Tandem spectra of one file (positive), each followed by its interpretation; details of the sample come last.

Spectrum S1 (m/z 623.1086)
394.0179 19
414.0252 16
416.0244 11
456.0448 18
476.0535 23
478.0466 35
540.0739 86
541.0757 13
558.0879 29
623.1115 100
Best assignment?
Ranked ion formulas (unconfirmed): C27H27O15S+, score 0.09. RT 14.6 min.

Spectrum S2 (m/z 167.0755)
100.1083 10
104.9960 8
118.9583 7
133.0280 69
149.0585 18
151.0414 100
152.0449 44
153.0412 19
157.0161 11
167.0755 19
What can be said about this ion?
Probably not a sample metabolite as such: calcium adduct ion, CaC8H15O+. RT 8.1 min.

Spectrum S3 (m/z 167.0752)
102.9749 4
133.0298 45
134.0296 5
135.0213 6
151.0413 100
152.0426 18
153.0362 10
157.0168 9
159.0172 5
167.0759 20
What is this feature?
Probably not a sample metabolite as such: calcium adduct ion, CaC8H15O+. RT 8.2 min.

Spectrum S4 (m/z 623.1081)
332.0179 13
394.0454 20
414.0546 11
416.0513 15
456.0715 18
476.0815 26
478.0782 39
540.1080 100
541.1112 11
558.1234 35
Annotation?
Ranked ion formulas (unconfirmed): C27H27O15S+, score 0.12. RT 10.1 min.

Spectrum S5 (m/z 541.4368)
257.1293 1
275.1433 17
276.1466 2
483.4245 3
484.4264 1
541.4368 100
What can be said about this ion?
Ranked ion formulas (unconfirmed): C34H57N2O3+, score 0.20. RT 19.3 min.

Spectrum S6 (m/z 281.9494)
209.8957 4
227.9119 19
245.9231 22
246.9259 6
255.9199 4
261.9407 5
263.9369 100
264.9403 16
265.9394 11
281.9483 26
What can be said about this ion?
Reads as inorganic or metal-containing ion. RT 1.4 min.

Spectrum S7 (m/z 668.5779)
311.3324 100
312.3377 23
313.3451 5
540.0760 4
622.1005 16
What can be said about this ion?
Ranked ion formulas (unconfirmed): C40H78NO6+, score 0.10. RT 18.5 min.

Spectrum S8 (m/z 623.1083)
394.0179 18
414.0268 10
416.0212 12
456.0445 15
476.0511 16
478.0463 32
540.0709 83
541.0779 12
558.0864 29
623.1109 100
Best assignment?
Ranked ion formulas (unconfirmed): C27H27O15S+, score 0.33. RT 1.1 min.

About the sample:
Source given for the study: Colostethus panamansis
Instrument: maXis
Extract: ethyl acetate
Setting: dorsal skin
Medium: R2A broth
Project: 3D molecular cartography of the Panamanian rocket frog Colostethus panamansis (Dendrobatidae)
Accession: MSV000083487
